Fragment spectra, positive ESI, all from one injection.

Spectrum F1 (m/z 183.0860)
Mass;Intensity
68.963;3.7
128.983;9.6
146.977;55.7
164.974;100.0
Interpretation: Reads as inorganic or metal-containing ion. A better scan would help confirm this. tR 13.8 min. Energy setting: 35.

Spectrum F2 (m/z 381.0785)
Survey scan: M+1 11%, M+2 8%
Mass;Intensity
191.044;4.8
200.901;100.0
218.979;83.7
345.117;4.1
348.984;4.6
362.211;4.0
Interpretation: Reads as inorganic or metal-containing ion. tR 13.8 min. Energy setting: 35.

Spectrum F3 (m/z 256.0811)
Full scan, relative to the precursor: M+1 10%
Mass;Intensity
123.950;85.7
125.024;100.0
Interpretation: Composition C11H14NO6+; not identified further. tR 13.9 min. Energy setting: 35.
Peak formulas, by exact mass: 125.024 = C6H5O3+

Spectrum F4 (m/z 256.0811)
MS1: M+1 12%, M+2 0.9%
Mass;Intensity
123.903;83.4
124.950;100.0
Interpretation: Ion formula probably C11H14NO6+. A better scan would help confirm this. Some main peaks are unassigned, so the spectrum may be mixed. tR 13.9 min. Energy setting: 35.

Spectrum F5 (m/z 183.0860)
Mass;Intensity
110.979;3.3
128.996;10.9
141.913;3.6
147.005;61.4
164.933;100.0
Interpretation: Ion formula probably C6H15O6+. A better scan would help confirm this. Some main peaks are unassigned, so the spectrum may be mixed. The spectrum may be mixed. tR 14.4 min. Energy setting: 35.

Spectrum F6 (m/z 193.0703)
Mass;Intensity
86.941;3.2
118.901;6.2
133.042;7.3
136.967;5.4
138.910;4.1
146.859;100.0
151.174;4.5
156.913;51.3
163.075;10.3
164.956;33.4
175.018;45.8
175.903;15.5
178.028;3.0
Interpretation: Ion formula probably C7H13O6+. A better scan would help confirm this. Some main peaks are unassigned, so the spectrum may be mixed. tR 14.5 min. Energy setting: 35.

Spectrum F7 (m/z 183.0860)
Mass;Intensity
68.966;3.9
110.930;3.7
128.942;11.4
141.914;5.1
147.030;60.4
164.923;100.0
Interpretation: Composition C6H15O6+; not identified further. A better scan would help confirm this. Some main peaks are unassigned, so the spectrum may be mixed. The spectrum may be mixed. tR 14.9 min. Energy setting: 35.

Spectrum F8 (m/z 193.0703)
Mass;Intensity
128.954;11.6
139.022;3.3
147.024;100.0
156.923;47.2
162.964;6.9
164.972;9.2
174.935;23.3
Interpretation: Ion formula probably C7H13O6+. A better scan would help confirm this. Some main peaks are unassigned, so the spectrum may be mixed. The spectrum may be mixed. tR 15.1 min. Energy setting: 35.

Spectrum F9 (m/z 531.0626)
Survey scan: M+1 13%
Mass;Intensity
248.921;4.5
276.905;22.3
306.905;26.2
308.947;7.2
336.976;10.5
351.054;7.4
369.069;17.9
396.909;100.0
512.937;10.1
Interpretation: Reads as inorganic or metal-containing ion. tR 15.1 min. Energy setting: 35.

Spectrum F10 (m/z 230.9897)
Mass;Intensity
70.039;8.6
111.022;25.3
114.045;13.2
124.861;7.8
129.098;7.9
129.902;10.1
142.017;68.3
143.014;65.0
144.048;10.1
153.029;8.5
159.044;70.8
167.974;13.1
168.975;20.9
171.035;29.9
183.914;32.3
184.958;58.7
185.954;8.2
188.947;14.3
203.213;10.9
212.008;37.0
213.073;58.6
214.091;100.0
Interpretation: No confident formula. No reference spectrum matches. tR 15.1 min. Energy setting: 35.

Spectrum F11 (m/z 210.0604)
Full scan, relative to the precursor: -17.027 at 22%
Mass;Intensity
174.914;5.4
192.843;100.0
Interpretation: Composition C6H12NO7+; not identified further. A better scan would help confirm this. Some main peaks are unassigned, so the spectrum may be mixed. tR 15.2 min. Energy setting: 35.

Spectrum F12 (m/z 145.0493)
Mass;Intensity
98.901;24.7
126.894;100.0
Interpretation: Composition C6H9O4+; not identified further. A better scan would help confirm this. Some main peaks are unassigned, so the spectrum may be mixed. tR 15.2 min. Energy setting: 35.

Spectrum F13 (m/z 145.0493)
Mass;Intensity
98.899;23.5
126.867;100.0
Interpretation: Composition C6H9O4+; not identified further. A better scan would help confirm this. Some main peaks are unassigned, so the spectrum may be mixed. tR 15.3 min. Energy setting: 35.

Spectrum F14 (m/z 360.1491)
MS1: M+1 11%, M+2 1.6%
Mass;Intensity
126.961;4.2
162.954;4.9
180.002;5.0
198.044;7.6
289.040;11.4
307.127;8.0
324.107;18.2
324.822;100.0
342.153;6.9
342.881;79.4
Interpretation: Composition C12H26NO11+; not identified further. A better scan would help confirm this. Some main peaks are unassigned, so the spectrum may be mixed. tR 15.3 min. Energy setting: 35.

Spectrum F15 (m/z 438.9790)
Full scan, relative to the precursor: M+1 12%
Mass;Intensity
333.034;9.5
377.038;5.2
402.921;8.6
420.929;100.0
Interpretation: Reads as inorganic or metal-containing ion. tR 15.4 min. Energy setting: 35.

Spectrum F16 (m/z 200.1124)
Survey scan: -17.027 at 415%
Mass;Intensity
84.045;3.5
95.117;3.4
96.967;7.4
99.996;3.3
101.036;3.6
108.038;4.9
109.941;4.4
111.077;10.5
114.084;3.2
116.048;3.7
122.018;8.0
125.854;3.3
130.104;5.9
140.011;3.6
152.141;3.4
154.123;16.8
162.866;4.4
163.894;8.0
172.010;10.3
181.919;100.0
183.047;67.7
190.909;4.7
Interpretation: Ion formula probably C6H18NO6+. Another ion of the same compound would help confirm this. Some main peaks are unassigned, so the spectrum may be mixed. tR 15.5 min. Energy setting: 35.

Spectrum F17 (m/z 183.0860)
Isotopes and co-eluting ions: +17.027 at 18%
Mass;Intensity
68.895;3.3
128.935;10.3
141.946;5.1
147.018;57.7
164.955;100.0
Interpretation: Ion formula probably C6H15O6+. A better scan would help confirm this. Some main peaks are unassigned, so the spectrum may be mixed. tR 15.5 min. Energy setting: 35.

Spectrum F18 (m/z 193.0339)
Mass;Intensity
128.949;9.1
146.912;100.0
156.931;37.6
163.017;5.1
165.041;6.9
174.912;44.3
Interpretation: Reads as inorganic or metal-containing ion. The spectrum may be mixed. tR 15.5 min. Energy setting: 35.

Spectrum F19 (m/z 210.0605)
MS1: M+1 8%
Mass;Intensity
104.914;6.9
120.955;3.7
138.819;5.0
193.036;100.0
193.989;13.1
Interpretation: Composition C6H12NO7+; not identified further. A better scan would help confirm this. tR 15.6 min. Energy setting: 35.

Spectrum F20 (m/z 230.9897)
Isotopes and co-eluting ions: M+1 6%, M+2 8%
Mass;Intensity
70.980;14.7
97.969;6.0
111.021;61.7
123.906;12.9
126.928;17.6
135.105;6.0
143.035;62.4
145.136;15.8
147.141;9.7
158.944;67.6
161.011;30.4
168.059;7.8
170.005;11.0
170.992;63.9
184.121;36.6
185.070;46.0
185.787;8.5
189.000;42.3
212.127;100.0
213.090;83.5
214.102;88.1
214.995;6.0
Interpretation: Ion formula probably C6H8KO7+. Another ion of the same compound would help confirm this. Some main peaks are unassigned, so the spectrum may be mixed. tR 15.6 min. Energy setting: 35.

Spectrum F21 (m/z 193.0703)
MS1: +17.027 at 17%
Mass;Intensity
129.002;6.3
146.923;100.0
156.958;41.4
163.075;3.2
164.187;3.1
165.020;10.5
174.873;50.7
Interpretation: Ion formula probably C7H13O6+. A better scan would help confirm this. Some main peaks are unassigned, so the spectrum may be mixed. tR 15.7 min. Energy setting: 35.

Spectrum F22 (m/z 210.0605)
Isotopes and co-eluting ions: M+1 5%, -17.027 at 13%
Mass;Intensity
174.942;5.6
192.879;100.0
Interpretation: Composition C6H12NO7+; not identified further. A better scan would help confirm this. Some main peaks are unassigned, so the spectrum may be mixed. tR 15.7 min. Energy setting: 35.

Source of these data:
Listed for the study as a whole: Petroselinum crispum, blank sample
MS platform: LTQ-FT (Thermo Fisher Scientific)
Sample metadata: tissue: shoot; cultivar: Paramount; treatment: greenhouse grown, 34S labeled
Data set: LC-MS analysis of parsley
Accession: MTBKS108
